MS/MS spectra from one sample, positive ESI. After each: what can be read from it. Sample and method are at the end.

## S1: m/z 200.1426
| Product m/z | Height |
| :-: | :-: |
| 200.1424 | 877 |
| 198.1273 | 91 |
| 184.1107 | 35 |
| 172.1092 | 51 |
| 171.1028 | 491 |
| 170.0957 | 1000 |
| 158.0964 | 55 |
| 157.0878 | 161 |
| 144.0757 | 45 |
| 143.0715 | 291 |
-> Best ion formula, uncertain: C14H18N+. This spectrum alone may not be enough to confirm it. It comes off at 242 s.
Assigned peaks: m/z 157.0878 C11H11N+• | m/z 158.0964 C11H12N+ | m/z 170.0957 C12H12N+ | m/z 200.1424 precursor

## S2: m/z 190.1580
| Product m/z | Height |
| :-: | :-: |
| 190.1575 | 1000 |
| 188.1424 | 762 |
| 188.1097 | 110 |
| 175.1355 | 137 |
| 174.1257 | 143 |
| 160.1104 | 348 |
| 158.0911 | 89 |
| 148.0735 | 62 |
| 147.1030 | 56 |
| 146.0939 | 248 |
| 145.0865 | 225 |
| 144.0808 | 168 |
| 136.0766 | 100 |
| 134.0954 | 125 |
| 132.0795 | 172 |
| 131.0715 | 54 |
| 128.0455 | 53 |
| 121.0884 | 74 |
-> Best ion formula, uncertain: C13H20N+. This spectrum alone may not be enough to confirm it. It comes off at 228 s.

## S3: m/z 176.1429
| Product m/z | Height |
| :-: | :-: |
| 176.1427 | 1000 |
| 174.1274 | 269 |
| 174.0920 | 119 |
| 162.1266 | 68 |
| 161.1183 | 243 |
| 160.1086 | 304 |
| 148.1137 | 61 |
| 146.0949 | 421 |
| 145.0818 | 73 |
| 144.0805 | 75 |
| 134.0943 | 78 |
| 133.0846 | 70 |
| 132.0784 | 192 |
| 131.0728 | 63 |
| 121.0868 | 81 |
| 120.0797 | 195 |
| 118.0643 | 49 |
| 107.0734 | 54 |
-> Best ion formula, uncertain: C12H18N+. This spectrum alone may not be enough to confirm it. It comes off at 211 s.

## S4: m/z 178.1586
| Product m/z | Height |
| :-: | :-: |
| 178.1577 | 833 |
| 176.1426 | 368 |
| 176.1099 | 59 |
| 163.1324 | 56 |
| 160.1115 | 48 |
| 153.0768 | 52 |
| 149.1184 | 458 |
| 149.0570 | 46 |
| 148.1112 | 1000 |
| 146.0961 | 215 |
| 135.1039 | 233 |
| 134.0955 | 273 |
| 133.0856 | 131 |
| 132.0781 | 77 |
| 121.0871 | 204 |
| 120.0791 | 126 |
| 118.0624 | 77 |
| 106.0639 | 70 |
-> Best ion formula, uncertain: C12H20N+. This spectrum alone may not be enough to confirm it. It comes off at 229 s.
Assigned peaks: m/z 134.0955 C9H12N+ | m/z 135.1039 C9H13N+• | m/z 148.1112 C10H14N+ | m/z 178.1577 precursor

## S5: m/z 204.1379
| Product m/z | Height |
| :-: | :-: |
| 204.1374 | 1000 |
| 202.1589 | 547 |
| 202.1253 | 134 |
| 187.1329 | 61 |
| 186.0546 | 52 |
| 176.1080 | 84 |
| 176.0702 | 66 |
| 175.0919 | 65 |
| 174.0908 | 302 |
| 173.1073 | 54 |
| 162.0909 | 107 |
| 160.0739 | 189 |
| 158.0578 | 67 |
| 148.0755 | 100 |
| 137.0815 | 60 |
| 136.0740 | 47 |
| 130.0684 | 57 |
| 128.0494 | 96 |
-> Best ion formula, uncertain: C13H18NO+. It comes off at 237 s.

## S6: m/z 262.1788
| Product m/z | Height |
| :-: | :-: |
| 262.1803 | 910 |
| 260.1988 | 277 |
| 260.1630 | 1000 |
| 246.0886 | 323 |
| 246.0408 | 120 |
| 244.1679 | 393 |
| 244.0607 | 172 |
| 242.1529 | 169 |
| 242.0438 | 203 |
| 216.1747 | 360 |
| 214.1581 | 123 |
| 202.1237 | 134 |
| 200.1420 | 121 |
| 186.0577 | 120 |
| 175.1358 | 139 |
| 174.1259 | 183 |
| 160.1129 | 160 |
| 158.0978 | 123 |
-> Best ion formula, uncertain: C16H24NO2+. It comes off at 232 s.

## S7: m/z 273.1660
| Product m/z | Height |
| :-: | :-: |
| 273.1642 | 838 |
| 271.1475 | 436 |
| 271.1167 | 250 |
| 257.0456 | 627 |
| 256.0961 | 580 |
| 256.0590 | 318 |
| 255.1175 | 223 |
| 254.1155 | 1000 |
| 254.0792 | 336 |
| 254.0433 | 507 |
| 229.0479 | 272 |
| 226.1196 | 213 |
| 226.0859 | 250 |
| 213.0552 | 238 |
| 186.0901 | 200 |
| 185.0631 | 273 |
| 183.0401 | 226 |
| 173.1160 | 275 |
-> No annotation. It comes off at 228 s.

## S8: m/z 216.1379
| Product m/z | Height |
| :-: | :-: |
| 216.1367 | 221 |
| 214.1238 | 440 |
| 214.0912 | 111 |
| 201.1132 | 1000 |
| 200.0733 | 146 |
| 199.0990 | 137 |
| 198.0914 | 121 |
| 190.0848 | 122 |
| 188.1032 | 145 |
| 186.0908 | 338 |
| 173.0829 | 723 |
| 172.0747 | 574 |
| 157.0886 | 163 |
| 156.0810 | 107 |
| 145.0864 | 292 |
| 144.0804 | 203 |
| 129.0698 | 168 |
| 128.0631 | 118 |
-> Composition C14H18NO+; not identified further. It comes off at 238 s.

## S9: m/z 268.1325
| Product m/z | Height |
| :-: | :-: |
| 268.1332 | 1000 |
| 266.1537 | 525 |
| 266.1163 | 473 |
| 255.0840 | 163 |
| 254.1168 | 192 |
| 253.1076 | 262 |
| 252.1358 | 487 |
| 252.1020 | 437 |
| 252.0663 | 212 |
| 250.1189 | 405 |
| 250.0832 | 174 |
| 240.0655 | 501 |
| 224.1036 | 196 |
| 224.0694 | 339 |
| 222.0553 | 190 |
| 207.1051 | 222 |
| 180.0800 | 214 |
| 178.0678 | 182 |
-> Unassigned. It comes off at 225 s.

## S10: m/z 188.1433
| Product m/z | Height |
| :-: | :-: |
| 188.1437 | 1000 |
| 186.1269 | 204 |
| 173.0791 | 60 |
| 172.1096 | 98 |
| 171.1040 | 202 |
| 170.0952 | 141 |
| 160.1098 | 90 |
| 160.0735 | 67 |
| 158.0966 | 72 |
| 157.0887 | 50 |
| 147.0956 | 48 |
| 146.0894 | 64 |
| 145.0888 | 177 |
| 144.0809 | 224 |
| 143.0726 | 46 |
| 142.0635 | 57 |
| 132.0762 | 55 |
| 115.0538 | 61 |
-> Best ion formula, uncertain: C13H18N+. It comes off at 223 s.

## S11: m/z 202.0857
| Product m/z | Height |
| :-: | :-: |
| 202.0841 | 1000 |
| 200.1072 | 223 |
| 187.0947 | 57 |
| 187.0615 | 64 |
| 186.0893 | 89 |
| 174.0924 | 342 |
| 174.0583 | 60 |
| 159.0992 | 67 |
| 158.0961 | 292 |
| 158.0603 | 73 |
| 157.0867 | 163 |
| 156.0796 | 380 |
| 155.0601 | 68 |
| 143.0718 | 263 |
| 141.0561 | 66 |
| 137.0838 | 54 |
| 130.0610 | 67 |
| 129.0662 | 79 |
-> Losses from the precursor: CO2 to 158.0961, CH2O2 to 156.0796. Low-mass fragments fit 158.0961 C11H12N+, 157.0867 C8H13O3+. It comes off at 214 s.

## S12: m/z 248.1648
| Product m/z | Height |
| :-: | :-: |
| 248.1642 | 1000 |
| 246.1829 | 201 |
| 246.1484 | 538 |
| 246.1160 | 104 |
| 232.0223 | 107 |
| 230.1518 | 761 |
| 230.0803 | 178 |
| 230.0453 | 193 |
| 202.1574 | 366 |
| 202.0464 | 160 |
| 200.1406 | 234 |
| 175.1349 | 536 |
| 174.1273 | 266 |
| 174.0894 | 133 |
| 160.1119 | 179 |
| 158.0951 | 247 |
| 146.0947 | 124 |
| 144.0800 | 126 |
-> Composition C15H22NO2+; not identified further. It comes off at 215 s.

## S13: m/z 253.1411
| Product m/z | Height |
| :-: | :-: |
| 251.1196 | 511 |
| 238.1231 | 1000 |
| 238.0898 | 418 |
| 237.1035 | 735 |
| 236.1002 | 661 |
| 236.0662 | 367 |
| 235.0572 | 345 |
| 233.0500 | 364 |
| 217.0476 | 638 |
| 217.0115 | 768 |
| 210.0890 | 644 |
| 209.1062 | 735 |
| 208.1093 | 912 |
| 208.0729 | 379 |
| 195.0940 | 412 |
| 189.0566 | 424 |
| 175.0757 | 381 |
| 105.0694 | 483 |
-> Low-mass fragments fit 105.0694 C8H9+. It comes off at 220 s.

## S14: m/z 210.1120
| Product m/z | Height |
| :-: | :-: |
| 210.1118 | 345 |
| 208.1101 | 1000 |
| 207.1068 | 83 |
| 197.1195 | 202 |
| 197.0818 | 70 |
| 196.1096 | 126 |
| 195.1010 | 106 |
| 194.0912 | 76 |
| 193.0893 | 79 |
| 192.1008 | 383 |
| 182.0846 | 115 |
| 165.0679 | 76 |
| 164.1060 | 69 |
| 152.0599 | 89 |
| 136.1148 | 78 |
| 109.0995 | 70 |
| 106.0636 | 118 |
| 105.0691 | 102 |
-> Best ion formula, uncertain: C11H16NO3+. It comes off at 241 s.

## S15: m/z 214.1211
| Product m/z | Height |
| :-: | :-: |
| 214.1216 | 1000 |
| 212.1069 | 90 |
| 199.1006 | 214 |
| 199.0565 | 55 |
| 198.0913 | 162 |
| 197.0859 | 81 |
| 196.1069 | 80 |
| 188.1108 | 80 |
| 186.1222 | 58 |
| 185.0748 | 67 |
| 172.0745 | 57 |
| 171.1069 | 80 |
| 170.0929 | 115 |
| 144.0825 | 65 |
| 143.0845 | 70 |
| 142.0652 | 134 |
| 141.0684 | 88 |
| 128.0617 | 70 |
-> Losses from the precursor: C3H6 to 172.0745. Low-mass fragments fit 142.0652 C10H8N+. It comes off at 227 s.

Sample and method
Source given for the study: food metagenome
Mass spectrometer: maXis
Study design: Untargeted metabolomics of diverse complex food samples, including condiments, sauces, spices and sweeteners, extracted with ethanol. The study is a survey of food chemistry with no designed group comparison.
Preparation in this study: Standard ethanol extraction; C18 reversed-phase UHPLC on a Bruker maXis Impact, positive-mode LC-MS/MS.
Extract: ethanol
Material: black soil amendment
Method: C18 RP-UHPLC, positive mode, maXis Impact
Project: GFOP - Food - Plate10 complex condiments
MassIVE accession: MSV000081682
